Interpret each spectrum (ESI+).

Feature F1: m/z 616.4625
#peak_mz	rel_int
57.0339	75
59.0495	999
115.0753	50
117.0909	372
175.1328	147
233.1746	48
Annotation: [M+NH4]+ of C30H62O11, probably PPG (10), CC(O)COC(C)COC(C)COC(C)COC(C)COC(C)COC(C)COC(C)COC(C)COC(C)CO. Class: Organooxygen compounds. Estimated probability 0.81. It comes off at 310 s.
Peak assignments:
m/z 233.1746 C12H25O4+
m/z 175.1328 C9H19O3+
m/z 117.0909 C6H13O2+
m/z 115.0753 C6H11O2+
m/z 59.0495 C3H7O+
m/z 57.0339 C3H5O+
Structure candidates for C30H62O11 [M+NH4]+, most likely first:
PPG (10), CC(O)COC(C)COC(C)COC(C)COC(C)COC(C)COC(C)COC(C)COC(C)COC(C)CO (0.81)
CC(O)COC(C)COC(C)COC(C)COC(C)COCC(C)OCC(C)OCC(C)OCC(C)OCC(C)O (0.06)
other (0.13)

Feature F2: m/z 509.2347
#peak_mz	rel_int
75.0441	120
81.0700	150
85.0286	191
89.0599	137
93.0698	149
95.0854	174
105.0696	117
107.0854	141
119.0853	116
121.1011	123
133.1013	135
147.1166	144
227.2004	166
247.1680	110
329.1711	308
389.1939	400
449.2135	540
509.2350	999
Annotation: C24H38NaO10+; most likely C24H38O10 as [M+Na]+. No structure assigned. Estimated probability 0.89. It comes off at 316 s.
Peak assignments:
m/z 509.2350 C24H38NaO10+ precursor
m/z 449.2135 C22H34NaO8+ (loss of C2H4O2)
m/z 329.1711 C18H26NaO4+
m/z 247.1680 C16H23O2+
m/z 227.2004 C14H27O2+
m/z 147.1166 C11H15+
m/z 121.1011 C9H13+
m/z 119.0853 C9H11+
m/z 107.0854 C8H11+
m/z 105.0696 C8H9+
m/z 95.0854 C7H11+
m/z 93.0698 C7H9+
m/z 89.0599 C4H9O2+
m/z 85.0286 C4H5O2+
m/z 81.0700 C6H9+
m/z 75.0441 C3H7O2+

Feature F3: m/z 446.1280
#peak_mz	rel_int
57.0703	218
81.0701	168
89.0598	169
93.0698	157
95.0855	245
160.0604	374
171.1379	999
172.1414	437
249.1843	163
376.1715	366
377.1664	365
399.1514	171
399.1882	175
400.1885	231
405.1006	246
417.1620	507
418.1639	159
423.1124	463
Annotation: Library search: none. No formula scored well. Low-mass fragments fit 171.1379 C10H19O2+, 95.0855 C7H11+, 93.0698 C7H9+, 89.0598 C4H9O2+, 81.0701 C6H9+, 57.0703 C4H9+. Possible markers: 89.0598 (polyethylene glycol unit). It comes off at 318 s.

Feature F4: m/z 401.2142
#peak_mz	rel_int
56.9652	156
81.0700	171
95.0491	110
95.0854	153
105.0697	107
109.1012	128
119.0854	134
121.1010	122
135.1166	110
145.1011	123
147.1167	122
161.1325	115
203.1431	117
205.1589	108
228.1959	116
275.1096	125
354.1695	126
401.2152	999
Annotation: C18H34NaO8+; most likely C18H34O8 as [M+Na]+. No structure assigned. This scan alone may not settle the call. Estimated probability 0.79. It comes off at 311 s.
Peak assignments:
m/z 401.2152 C18H34NaO8+ precursor
m/z 275.1096 C10H20NaO7+
m/z 205.1589 C14H21O+
m/z 203.1431 C14H19O+
m/z 161.1325 C12H17+
m/z 147.1167 C11H15+
m/z 145.1011 C11H13+
m/z 135.1166 C10H15+
m/z 121.1010 C9H13+
m/z 119.0854 C9H11+
m/z 109.1012 C8H13+
m/z 105.0697 C8H9+
m/z 95.0854 C7H11+
m/z 95.0491 C6H7O+
m/z 81.0700 C6H9+
Structure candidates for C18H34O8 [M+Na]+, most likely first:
CCCCCCCC(=O)OCCOCCOCCOCCOCC(=O)O (0.28)
CCCCC(CC)C(=O)OCCOCCOCCOCCOCC(=O)O (0.04)
other (0.68)

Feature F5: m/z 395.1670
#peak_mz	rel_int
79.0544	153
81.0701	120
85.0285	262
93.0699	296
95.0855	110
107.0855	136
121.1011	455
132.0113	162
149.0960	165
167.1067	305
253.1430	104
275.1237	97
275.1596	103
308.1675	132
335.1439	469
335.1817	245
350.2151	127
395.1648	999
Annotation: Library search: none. Candidate ion formulas, none certain: C15H27N2O10+, score 0.11. Low-mass fragments fit 149.0960 C10H13O+, 121.1011 C9H13+, 107.0855 C8H11+, 95.0855 C7H11+, 93.0699 C7H9+, 85.0285 C4H5O2+, 81.0701 C6H9+, 79.0544 C6H7+. It comes off at 318 s.

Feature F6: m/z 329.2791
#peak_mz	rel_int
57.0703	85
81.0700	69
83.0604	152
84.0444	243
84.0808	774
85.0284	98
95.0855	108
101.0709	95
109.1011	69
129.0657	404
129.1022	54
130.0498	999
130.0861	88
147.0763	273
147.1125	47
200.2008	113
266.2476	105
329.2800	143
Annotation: C18H37N2O3+; most likely C18H36N2O3 as [M+H]+. No structure assigned. Class: Carboxylic acids and derivatives. Estimated probability 0.76. It comes off at 314 s.
Peak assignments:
m/z 329.2800 C18H37N2O3+ precursor
m/z 266.2476 C17H32NO+ (loss of CH5NO2)
m/z 200.2008 C12H26NO+
m/z 147.1125 C6H15N2O2+
m/z 147.0763 C5H11N2O3+
m/z 130.0861 C6H12NO2+
m/z 130.0498 C5H8NO3+
m/z 129.1022 C6H13N2O+
m/z 129.0657 C5H9N2O2+
m/z 109.1011 C8H13+
m/z 101.0709 C4H9N2O+
m/z 95.0855 C7H11+
m/z 85.0284 C4H5O2+
m/z 84.0808 C5H10N+
m/z 84.0444 C4H6NO+
m/z 83.0604 C4H7N2+
m/z 81.0700 C6H9+
m/z 57.0703 C4H9+
Structure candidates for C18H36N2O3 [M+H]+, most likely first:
Lauroyl Lysine, CCCCCCCCCCCC(=O)NCCCCC(N)C(=O)O (0.14)
Lys-C12:0, CCCCCCCCCCCC(=O)NC(CCCCN)C(=O)O (0.06)
other (0.80)

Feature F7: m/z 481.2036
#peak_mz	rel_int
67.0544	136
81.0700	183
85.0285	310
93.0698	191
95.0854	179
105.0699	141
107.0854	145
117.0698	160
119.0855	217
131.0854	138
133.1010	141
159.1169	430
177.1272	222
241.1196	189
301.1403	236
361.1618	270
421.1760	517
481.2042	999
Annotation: C22H34NaO10+; most likely C22H34O10 as [M+Na]+. No structure assigned. Estimated probability 0.80. It comes off at 318 s.
Peak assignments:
m/z 481.2042 C22H34NaO10+ precursor
m/z 361.1618 C18H26NaO6+
m/z 301.1403 C16H22NaO4+
m/z 241.1196 C14H18NaO2+
m/z 177.1272 C12H17O+
m/z 159.1169 C12H15+
m/z 131.0854 C10H11+
m/z 119.0855 C9H11+
m/z 117.0698 C9H9+
m/z 107.0854 C8H11+
m/z 105.0699 C8H9+
m/z 95.0854 C7H11+
m/z 93.0698 C7H9+
m/z 85.0285 C4H5O2+
m/z 81.0700 C6H9+
m/z 67.0544 C5H7+

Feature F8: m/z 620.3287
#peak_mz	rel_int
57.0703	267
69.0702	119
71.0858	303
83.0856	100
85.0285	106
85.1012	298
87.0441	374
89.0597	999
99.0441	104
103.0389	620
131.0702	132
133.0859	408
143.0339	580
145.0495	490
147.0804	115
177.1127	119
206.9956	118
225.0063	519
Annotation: C26H54NO13S+; most likely C26H50O13S as [M+NH4]+. No structure assigned. This scan alone may not settle the call. Estimated probability 0.79. It comes off at 317 s.
Peak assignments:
m/z 225.0063 C6H9O7S+
m/z 206.9956 C6H7O6S+
m/z 177.1127 C8H17O4+
m/z 147.0804 C10H11O+
m/z 145.0495 C6H9O4+
m/z 143.0339 C6H7O4+
m/z 131.0702 C6H11O3+
m/z 103.0389 C4H7O3+
m/z 99.0441 C5H7O2+
m/z 89.0597 C4H9O2+
m/z 87.0441 C4H7O2+
m/z 85.1012 C6H13+
m/z 85.0285 C4H5O2+
m/z 83.0856 C6H11+
m/z 71.0858 C5H11+
m/z 69.0702 C5H9+
m/z 57.0703 C4H9+

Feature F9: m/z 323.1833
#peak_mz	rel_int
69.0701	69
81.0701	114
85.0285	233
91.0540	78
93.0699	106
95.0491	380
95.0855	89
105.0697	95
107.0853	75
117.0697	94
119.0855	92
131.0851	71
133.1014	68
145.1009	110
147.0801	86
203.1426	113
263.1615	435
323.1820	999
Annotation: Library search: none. No formula scored well. Mass differences fit C2H4O2 to 263.1615. Low-mass fragments fit 145.1009 C11H13+, 131.0851 C10H11+, 119.0855 C9H11+, 117.0697 C9H9+, 107.0853 C8H11+, 105.0697 C8H9+, 95.0855 C7H11+, 95.0491 C6H7O+, 93.0699 C7H9+, 91.0540 C7H7+, 85.0285 C4H5O2+, 81.0701 C6H9+, 69.0701 C5H9+. Possible markers: 91.0540 (benzyl or tropylium). It comes off at 310 s.

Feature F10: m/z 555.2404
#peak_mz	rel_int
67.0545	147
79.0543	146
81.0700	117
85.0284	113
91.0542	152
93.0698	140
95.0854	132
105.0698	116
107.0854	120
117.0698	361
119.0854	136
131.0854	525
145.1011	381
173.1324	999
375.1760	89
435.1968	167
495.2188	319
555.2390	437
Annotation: C25H40NaO12+; most likely C25H40O12 as [M+Na]+. No structure assigned. This ion alone may not settle the call. Estimated probability 0.73. It comes off at 319 s.
Peak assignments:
m/z 555.2390 C25H40NaO12+ precursor
m/z 495.2188 C23H36NaO10+ (loss of C2H4O2)
m/z 435.1968 C21H32NaO8+
m/z 375.1760 C19H28NaO6+
m/z 173.1324 C13H17+
m/z 145.1011 C11H13+
m/z 131.0854 C10H11+
m/z 119.0854 C9H11+
m/z 117.0698 C9H9+
m/z 107.0854 C8H11+
m/z 105.0698 C8H9+
m/z 95.0854 C7H11+
m/z 93.0698 C7H9+
m/z 91.0542 C7H7+
m/z 85.0284 C4H5O2+
m/z 81.0700 C6H9+
m/z 79.0543 C6H7+
m/z 67.0545 C5H7+

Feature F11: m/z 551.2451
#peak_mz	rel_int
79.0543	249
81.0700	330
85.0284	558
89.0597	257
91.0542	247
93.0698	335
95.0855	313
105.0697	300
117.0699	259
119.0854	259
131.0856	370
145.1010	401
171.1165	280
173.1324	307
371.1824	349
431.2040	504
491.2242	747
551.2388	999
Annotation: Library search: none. Candidate ion formulas, none certain: C23H39N2O13+, score 0.29. Mass differences fit C2H4O2 to 491.2242, C6H12O6 to 371.1824. Low-mass fragments fit 173.1324 C13H17+, 171.1165 C13H15+, 145.1010 C11H13+, 131.0856 C10H11+, 119.0854 C9H11+, 117.0699 C9H9+, 105.0697 C8H9+, 95.0855 C7H11+, 93.0698 C7H9+, 91.0542 C7H7+, 89.0597 C4H9O2+, 85.0284 C4H5O2+, 81.0700 C6H9+, 79.0543 C6H7+. Possible markers: 91.0542 (benzyl or tropylium), 89.0597 (polyethylene glycol unit). It comes off at 309 s.

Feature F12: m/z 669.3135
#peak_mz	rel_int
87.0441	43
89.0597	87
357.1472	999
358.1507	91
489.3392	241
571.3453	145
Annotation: C28H54NaO14S+; most likely C28H54O14S as [M+Na]+. No structure assigned. This ion alone may not settle the call. Estimated probability 0.84. It comes off at 319 s.
Peak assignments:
m/z 571.3453 C28H52NaO10+ (loss of H2O4S)
m/z 489.3392 C24H50NaO8+
m/z 89.0597 C4H9O2+
m/z 87.0441 C4H7O2+

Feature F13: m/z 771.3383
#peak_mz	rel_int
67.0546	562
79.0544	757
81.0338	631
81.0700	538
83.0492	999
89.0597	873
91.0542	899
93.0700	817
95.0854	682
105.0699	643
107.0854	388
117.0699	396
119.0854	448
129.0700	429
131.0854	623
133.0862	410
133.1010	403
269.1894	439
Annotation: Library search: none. No formula scored well. Low-mass fragments fit 131.0854 C10H11+, 129.0700 C10H9+, 119.0854 C9H11+, 117.0699 C9H9+, 107.0854 C8H11+, 105.0699 C8H9+, 95.0854 C7H11+, 93.0700 C7H9+, 91.0542 C7H7+, 89.0597 C4H9O2+, 83.0492 C5H7O+, 81.0700 C6H9+, 81.0338 C5H5O+, 79.0544 C6H7+, 67.0546 C5H7+. Possible markers: 91.0542 (benzyl or tropylium), 89.0597 (polyethylene glycol unit). It comes off at 319 s.

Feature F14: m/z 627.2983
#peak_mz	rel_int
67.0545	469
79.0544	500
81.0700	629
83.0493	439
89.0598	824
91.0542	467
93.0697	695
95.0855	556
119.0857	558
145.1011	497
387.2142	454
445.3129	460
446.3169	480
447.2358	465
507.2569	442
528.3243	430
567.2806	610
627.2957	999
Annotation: C29H48NaO13+; most likely C29H48O13 as [M+Na]+. No structure assigned. This ion alone may not settle the call. Estimated probability 0.71. It comes off at 317 s.
Peak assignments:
m/z 627.2957 C29H48NaO13+ precursor
m/z 567.2806 C29H43O11+ (loss of H5NaO2)
m/z 447.2358 C23H36NaO7+
m/z 387.2142 C21H32NaO5+
m/z 145.1011 C11H13+
m/z 119.0857 C9H11+
m/z 95.0855 C7H11+
m/z 93.0697 C7H9+
m/z 91.0542 C7H7+
m/z 89.0598 C4H9O2+
m/z 83.0493 C5H7O+
m/z 81.0700 C6H9+
m/z 79.0544 C6H7+
m/z 67.0545 C5H7+

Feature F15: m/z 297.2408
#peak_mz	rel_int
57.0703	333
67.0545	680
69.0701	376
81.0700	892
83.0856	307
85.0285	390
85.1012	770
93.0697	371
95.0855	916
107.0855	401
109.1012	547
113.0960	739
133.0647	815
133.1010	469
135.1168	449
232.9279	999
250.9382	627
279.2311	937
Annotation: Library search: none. No formula scored well. Mass differences fit H2O to 279.2311. Low-mass fragments fit 135.1168 C10H15+, 113.0960 C7H13O+, 109.1012 C8H13+, 107.0855 C8H11+, 95.0855 C7H11+, 93.0697 C7H9+, 85.1012 C6H13+, 85.0285 C4H5O2+, 83.0856 C6H11+, 81.0700 C6H9+, 69.0701 C5H9+, 67.0545 C5H7+, 57.0703 C4H9+. It comes off at 310 s.

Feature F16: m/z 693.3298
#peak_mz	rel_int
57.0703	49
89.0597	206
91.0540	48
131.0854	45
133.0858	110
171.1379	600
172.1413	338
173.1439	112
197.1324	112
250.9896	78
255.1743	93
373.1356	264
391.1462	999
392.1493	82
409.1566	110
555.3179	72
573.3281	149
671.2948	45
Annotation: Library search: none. No formula scored well. Low-mass fragments fit 171.1379 C10H19O2+, 89.0597 C4H9O2+. Possible markers: 89.0597 (polyethylene glycol unit). It comes off at 315 s.

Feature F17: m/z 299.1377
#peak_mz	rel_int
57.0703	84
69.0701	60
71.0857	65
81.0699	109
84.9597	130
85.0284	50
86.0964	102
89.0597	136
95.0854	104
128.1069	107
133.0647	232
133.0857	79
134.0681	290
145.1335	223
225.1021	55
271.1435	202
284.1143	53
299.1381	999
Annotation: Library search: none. No formula scored well. Mass differences fit CO to 271.1435. Low-mass fragments fit 145.1335 C7H17N2O+, 128.1069 C7H14NO+, 95.0854 C7H11+, 89.0597 C4H9O2+, 86.0964 C5H12N+, 85.0284 C4H5O2+, 81.0699 C6H9+, 71.0857 C5H11+, 69.0701 C5H9+, 57.0703 C4H9+. Possible markers: 89.0597 (polyethylene glycol unit), 86.0964 (leucine or isoleucine immonium). It comes off at 311 s.

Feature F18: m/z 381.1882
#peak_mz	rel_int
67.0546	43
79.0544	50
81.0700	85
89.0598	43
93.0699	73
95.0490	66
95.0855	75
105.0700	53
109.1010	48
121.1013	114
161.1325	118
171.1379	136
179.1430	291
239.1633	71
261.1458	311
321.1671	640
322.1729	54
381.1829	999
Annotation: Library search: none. Candidate ion formulas, none certain: C18H30NaO7+, score 0.22. Mass differences fit C2H4O2 to 321.1671. Low-mass fragments fit 171.1379 C10H19O2+, 161.1325 C12H17+, 121.1013 C9H13+, 109.1010 C8H13+, 105.0700 C8H9+, 95.0855 C7H11+, 95.0490 C6H7O+, 93.0699 C7H9+, 89.0598 C4H9O2+, 81.0700 C6H9+, 79.0544 C6H7+, 67.0546 C5H7+. It comes off at 316 s.

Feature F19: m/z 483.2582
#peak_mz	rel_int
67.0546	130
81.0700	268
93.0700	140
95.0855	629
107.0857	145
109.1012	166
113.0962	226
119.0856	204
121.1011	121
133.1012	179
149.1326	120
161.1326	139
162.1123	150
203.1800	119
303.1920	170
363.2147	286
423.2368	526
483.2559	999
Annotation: Tentative composition C23H40NaO9+. Estimated probability 0.59. It comes off at 319 s.
Peak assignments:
m/z 483.2559 C23H40NaO9+ precursor
m/z 303.1920 C17H28NaO3+
m/z 203.1800 C15H23+
m/z 161.1326 C12H17+
m/z 149.1326 C11H17+
m/z 121.1011 C9H13+
m/z 119.0856 C9H11+
m/z 113.0962 C7H13O+
m/z 109.1012 C8H13+
m/z 107.0857 C8H11+
m/z 95.0855 C7H11+
m/z 93.0700 C7H9+
m/z 81.0700 C6H9+
m/z 67.0546 C5H7+

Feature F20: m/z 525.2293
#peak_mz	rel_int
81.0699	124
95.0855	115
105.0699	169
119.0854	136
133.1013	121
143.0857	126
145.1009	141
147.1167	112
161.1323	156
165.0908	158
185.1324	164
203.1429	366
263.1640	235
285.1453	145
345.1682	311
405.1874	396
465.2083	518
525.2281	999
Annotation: C24H38NaO11+; most likely C24H38O11 as [M+Na]+. No structure assigned. Estimated probability 0.75. It comes off at 312 s.
Peak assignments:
m/z 525.2281 C24H38NaO11+ precursor
m/z 465.2083 C22H34NaO9+ (loss of C2H4O2)
m/z 405.1874 C20H30NaO7+
m/z 345.1682 C18H26NaO5+
m/z 285.1453 C16H22NaO3+
m/z 263.1640 C16H23O3+
m/z 203.1429 C14H19O+
m/z 185.1324 C14H17+
m/z 165.0908 C10H13O2+
m/z 161.1323 C12H17+
m/z 147.1167 C11H15+
m/z 145.1009 C11H13+
m/z 143.0857 C11H11+
m/z 119.0854 C9H11+
m/z 105.0699 C8H9+
m/z 95.0855 C7H11+
m/z 81.0699 C6H9+

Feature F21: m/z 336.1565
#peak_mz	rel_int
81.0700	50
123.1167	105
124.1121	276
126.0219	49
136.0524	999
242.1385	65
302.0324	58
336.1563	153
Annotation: Tentative composition C15H27ClNO5+. Estimated probability 0.50. It comes off at 315 s.
Peak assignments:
m/z 336.1563 C15H27ClNO5+ precursor
m/z 242.1385 C12H20NO4+ (loss of C3H7ClO)
m/z 136.0524 C5H11ClNO+
m/z 124.1121 C8H14N+
m/z 123.1167 C9H15+
m/z 81.0700 C6H9+
Structure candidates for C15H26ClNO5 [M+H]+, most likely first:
CC1(C)CC(OC(=O)CCC(=O)O)CC(C)(C)N1OCCCl (in silico) (0.15)
other (0.85)

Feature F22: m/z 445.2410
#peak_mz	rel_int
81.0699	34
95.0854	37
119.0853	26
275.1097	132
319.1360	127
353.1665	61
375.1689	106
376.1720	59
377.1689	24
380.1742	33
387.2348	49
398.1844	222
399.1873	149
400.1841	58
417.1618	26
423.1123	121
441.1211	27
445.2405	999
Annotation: Ion formula C20H38NaO9+; adduct and structure open. It comes off at 311 s.

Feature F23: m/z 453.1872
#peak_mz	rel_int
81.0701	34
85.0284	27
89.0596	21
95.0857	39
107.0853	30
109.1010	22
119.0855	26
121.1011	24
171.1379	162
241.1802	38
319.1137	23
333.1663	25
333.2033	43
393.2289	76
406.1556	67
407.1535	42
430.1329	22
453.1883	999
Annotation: C24H30NaO7+; most likely C24H30O7 as [M+Na]+. No structure assigned. This ion alone may not settle the call. Estimated probability 0.77. It comes off at 312 s.
Peak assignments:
m/z 453.1883 C24H30NaO7+ precursor
m/z 333.1663 C17H26NaO5+
m/z 319.1137 C15H20NaO6+
m/z 241.1802 C14H25O3+
m/z 171.1379 C10H19O2+
m/z 121.1011 C9H13+
m/z 119.0855 C9H11+
m/z 109.1010 C8H13+
m/z 107.0853 C8H11+
m/z 95.0857 C7H11+
m/z 85.0284 C4H5O2+
m/z 81.0701 C6H9+

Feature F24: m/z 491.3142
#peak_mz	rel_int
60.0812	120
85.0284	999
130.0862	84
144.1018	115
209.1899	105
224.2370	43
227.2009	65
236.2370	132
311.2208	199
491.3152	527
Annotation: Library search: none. Candidate ion formulas, none certain: C24H47N2O6S+, score 0.25. Low-mass fragments fit 144.1018 C7H14NO2+, 130.0862 C6H12NO2+, 85.0284 C4H5O2+, 60.0812 C3H10N+. Possible markers: 85.0284 (the acylcarnitine marker). It comes off at 313 s.

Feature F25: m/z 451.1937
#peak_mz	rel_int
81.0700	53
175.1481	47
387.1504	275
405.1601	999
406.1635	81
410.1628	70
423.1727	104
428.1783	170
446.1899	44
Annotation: Tentative composition C21H32NaO9+. This ion alone may not settle the call. Some main peaks are unassigned, so the spectrum may be mixed. It comes off at 319 s.

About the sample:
Sample origin: Homo sapiens
Instrument: Q Exactive
Study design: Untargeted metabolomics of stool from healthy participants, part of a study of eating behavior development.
Clinical group: healthy
Method: C18 RP-UHPLC, Q Exactive, positive mode
Extract: ethanol-water (9:1)
Material: stool
Data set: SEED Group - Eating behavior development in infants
